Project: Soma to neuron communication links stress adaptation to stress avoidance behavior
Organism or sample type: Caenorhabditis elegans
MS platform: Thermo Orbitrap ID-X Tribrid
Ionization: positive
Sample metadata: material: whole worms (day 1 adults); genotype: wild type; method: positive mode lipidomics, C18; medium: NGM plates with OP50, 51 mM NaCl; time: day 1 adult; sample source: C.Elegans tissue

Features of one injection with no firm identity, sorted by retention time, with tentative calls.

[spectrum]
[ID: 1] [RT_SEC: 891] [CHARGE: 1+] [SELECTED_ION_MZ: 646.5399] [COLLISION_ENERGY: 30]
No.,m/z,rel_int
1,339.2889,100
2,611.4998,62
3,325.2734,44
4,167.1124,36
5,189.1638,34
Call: Best ion formula, uncertain: C40H72NO5+.
Peaks:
m/z 189.1638 C14H21+
m/z 325.2734 C20H37O3+
m/z 339.2889 C21H39O3+

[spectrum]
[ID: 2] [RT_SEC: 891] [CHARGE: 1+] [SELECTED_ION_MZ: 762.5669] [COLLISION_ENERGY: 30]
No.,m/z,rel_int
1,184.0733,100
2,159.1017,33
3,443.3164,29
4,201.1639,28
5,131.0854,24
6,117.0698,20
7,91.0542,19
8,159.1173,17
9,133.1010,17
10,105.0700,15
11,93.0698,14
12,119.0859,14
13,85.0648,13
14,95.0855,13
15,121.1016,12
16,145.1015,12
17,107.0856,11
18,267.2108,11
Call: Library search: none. Formula: undetermined. Fragments with one fitting formula: 159.1017 C8H15O3+, 133.1010 C10H13+, 131.0854 C10H11+, 117.0698 C9H9+, 107.0856 C8H11+, 105.0700 C8H9+, 95.0855 C7H11+, 93.0698 C7H9+, 91.0542 C7H7+, 85.0648 C5H9O+. Possible markers: 91.0542 (benzyl or tropylium).

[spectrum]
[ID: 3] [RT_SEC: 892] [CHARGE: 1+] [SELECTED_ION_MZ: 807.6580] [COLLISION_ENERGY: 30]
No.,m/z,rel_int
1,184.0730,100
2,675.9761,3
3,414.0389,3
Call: Best ion formula, uncertain: C44H92N2O8P+.
Peaks:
m/z 184.0730 C5H15NO4P+

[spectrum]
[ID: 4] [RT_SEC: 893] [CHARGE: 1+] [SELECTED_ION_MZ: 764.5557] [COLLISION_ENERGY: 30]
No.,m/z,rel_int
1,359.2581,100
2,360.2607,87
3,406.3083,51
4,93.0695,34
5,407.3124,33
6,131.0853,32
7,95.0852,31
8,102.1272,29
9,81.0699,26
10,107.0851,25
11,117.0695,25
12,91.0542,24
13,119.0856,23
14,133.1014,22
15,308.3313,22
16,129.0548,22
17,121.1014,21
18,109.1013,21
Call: Best ion formula, uncertain: C42H80NNaO7P+.
Peaks:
m/z 81.0699 C6H9+
m/z 91.0542 C7H7+
m/z 93.0695 C7H9+
m/z 95.0852 C7H11+
m/z 102.1272 C6H16N+
m/z 107.0851 C8H11+
m/z 109.1013 C8H13+
m/z 117.0695 C9H9+
m/z 119.0856 C9H11+
m/z 121.1014 C9H13+
m/z 129.0548 C6H9O3+
m/z 131.0853 C10H11+
m/z 133.1014 C10H13+
m/z 308.3313 C21H42N+
m/z 359.2581 C23H35O3+
m/z 407.3124 C23H44NaO4+

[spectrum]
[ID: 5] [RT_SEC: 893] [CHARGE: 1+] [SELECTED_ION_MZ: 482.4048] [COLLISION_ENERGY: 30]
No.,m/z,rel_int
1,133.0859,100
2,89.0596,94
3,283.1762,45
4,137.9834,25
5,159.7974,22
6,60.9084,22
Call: Likely formula C25H52O7 ([M+NH4]+, ion C25H56NO7+). Likely class: Organooxygen compounds. A better scan would help confirm this.
Structure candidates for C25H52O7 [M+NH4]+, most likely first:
0.34 CCCCCCCCCCCCCOCCOCCOCCOCCOCCOCCO
0.66 none of these

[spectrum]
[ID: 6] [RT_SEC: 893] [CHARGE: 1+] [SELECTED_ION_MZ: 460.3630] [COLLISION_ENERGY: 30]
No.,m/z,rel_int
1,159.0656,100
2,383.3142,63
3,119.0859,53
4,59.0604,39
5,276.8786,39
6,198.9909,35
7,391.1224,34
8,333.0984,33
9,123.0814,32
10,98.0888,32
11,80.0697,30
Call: Best ion formula, uncertain: C25H50NO6+. The spectrum may be mixed.

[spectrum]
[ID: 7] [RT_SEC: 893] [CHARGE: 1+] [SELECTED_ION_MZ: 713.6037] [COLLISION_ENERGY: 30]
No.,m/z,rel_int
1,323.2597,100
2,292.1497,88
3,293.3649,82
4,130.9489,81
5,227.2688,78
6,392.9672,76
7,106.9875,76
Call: Best ion formula, uncertain: C41H81N2O7+. This ion alone may not settle the call. Some main peaks are unassigned, so the spectrum may be mixed.

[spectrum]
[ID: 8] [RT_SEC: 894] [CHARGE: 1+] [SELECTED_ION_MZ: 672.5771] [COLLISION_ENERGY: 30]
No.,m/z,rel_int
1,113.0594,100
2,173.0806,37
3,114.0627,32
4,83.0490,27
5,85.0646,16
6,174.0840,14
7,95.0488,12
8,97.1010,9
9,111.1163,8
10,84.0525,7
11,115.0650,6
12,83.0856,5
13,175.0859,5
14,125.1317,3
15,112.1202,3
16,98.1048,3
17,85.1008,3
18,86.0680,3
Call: Likely formula C39H74O7 ([M+NH4]+, ion C39H78NO7+).
Peaks:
m/z 83.0490 C5H7O+
m/z 83.0856 C6H11+
m/z 85.0646 C5H9O+
m/z 95.0488 C6H7O+
m/z 97.1010 C7H13+
m/z 111.1163 C8H15+
m/z 113.0594 C6H9O2+
m/z 173.0806 C8H13O4+

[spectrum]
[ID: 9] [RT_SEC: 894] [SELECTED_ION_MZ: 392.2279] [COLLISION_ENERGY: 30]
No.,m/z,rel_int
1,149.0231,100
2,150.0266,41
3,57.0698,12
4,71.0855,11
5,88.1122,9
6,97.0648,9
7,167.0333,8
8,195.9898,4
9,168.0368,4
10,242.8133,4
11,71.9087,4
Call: Best ion formula, uncertain: C18H34NO8+. The call may need more than this one scan. The spectrum may be mixed.
Peaks:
m/z 57.0698 C4H9+
m/z 71.0855 C5H11+
m/z 97.0648 C6H9O+
m/z 149.0231 C8H5O3+
m/z 167.0333 C8H7O4+

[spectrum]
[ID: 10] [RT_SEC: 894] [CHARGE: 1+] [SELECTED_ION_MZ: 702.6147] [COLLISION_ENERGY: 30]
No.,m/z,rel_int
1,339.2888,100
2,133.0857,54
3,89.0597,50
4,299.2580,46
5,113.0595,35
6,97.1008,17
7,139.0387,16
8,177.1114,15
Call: Best ion formula, uncertain: C41H82NO7+. What was isolated is the M+2 isotope of that ion.

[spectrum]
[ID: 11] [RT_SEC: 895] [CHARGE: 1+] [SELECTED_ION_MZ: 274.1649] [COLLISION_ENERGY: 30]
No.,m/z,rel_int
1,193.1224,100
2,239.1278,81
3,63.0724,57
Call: Best ion formula, uncertain: C13H24NO5+. The spectrum may be mixed.
Peaks:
m/z 193.1224 C12H17O2+ (CH7NO3 lost)
m/z 239.1278 C13H19O4+ (H2O + NH3 lost)

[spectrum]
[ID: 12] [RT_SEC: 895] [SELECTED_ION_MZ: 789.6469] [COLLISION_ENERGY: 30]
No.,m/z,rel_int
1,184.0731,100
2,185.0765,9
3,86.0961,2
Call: Best ion formula, uncertain: C44H90N2O7P+. The spectrum may be mixed.
Peaks:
m/z 184.0731 C5H15NO4P+

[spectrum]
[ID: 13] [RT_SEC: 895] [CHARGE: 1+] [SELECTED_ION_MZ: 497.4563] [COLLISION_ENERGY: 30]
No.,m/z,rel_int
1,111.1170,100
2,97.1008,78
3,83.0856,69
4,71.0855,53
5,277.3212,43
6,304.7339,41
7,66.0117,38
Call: Best ion formula, uncertain: C31H61O4+.
Peaks:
m/z 71.0855 C5H11+
m/z 83.0856 C6H11+
m/z 97.1008 C7H13+
m/z 111.1170 C8H15+

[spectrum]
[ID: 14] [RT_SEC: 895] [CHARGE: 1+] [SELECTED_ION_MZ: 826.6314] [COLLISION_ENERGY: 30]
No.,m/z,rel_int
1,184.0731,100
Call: Likely formula C47H88NO8P ([M+H]+, ion C47H89NO8P+).
Peaks:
m/z 184.0731 C5H15NO4P+

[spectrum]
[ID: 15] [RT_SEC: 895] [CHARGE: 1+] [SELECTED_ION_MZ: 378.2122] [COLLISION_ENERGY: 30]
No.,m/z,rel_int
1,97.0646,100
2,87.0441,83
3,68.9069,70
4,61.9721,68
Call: Likely formula C17H28O8 ([M+NH4]+, ion C17H32NO8+). A better scan would help confirm this.
Peaks:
m/z 87.0441 C4H7O2+
m/z 97.0646 C6H9O+

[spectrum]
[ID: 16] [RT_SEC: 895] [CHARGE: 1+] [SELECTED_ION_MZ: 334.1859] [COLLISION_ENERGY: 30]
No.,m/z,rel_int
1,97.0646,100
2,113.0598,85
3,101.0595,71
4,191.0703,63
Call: The ion is C15H28NO7+. A better scan would help confirm this.
Peaks:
m/z 97.0646 C6H9O+
m/z 101.0595 C5H9O2+
m/z 113.0598 C6H9O2+

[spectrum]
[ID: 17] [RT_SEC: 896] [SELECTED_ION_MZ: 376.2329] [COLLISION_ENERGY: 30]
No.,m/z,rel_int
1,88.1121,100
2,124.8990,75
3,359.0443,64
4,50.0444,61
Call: Best ion formula, uncertain: C18H34NO7+. This ion alone may not settle the call. Some main peaks are unassigned, so the spectrum may be mixed.

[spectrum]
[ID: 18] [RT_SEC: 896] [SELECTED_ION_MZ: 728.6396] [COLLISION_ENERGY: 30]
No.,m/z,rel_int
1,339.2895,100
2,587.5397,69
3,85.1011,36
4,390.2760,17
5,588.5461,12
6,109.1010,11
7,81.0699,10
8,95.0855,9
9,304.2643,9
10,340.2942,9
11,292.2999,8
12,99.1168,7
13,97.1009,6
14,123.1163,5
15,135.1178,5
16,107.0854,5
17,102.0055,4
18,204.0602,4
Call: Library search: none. Formula candidates: C43H86NO7+ 0.62. Under C43H86NO7+: assigned ions: 339.2895 C21H39O3+, 292.2999 C20H38N+, 123.1163 C9H15+, 109.1010 C8H13+, 107.0854 C8H11+, 99.1168 C7H15+, 97.1009 C7H13+, 95.0855 C7H11+, 85.1011 C6H13+, 81.0699 C6H9+. The spectrum may be mixed.

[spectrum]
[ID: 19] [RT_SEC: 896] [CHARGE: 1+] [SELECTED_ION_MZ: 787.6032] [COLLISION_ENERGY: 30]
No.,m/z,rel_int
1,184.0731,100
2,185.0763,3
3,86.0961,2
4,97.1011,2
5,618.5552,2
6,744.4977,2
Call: The ion is C44H85NO8P+. Likely class: Glycerophospholipids. What was isolated is the M+1 isotope of that ion. The spectrum may be mixed.

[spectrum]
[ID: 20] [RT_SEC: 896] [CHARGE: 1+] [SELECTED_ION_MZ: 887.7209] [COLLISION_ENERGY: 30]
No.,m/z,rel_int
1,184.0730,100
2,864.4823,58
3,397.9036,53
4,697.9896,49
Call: Likely formula C50H96NO8P ([M+NH4]+, ion C50H100N2O8P+). Some main peaks are unassigned, so the spectrum may be mixed.

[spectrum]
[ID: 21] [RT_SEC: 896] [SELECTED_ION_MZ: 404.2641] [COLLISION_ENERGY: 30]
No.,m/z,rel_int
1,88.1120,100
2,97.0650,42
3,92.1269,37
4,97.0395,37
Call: Best ion formula, uncertain: C20H38NO7+. A better scan would help confirm this.
Peaks:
m/z 88.1120 C5H14N+
m/z 97.0650 C6H9O+

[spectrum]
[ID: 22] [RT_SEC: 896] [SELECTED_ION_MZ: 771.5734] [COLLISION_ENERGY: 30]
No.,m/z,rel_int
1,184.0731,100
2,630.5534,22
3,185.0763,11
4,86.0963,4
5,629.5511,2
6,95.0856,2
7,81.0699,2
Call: The ion is C43H81NO8P+. Likely class: Glycerophospholipids. What was isolated is the M+1 isotope of that ion. The spectrum may be mixed.

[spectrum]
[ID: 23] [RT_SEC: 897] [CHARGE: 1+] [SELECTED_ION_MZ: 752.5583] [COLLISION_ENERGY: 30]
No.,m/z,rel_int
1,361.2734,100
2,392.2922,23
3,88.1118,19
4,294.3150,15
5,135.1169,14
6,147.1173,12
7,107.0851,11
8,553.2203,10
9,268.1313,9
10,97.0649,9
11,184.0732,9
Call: Likely formula C43H78NO7P ([M+H]+, ion C43H79NO7P+). Likely class: Glycerophospholipids. A better scan would help confirm this.
Peaks:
m/z 88.1118 C5H14N+
m/z 97.0649 C6H9O+
m/z 107.0851 C8H11+
m/z 135.1169 C10H15+
m/z 147.1173 C11H15+
m/z 184.0732 C5H15NO4P+
m/z 294.3150 C20H40N+
m/z 361.2734 C23H37O3+
m/z 392.2922 C20H43NO4P+

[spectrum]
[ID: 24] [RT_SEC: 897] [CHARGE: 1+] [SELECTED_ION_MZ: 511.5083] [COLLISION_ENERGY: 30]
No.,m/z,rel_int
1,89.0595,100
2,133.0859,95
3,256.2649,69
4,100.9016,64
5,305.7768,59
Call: Likely formula C33H66O3 ([M+H]+, ion C33H67O3+). A better scan would help confirm this.

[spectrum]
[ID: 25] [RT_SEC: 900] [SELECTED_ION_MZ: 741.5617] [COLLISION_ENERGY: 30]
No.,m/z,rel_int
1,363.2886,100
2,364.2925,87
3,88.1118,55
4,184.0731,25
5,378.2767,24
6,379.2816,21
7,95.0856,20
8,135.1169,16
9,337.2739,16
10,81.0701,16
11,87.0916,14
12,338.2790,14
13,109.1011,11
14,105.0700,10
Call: Best ion formula, uncertain: C42H79NO7P+.
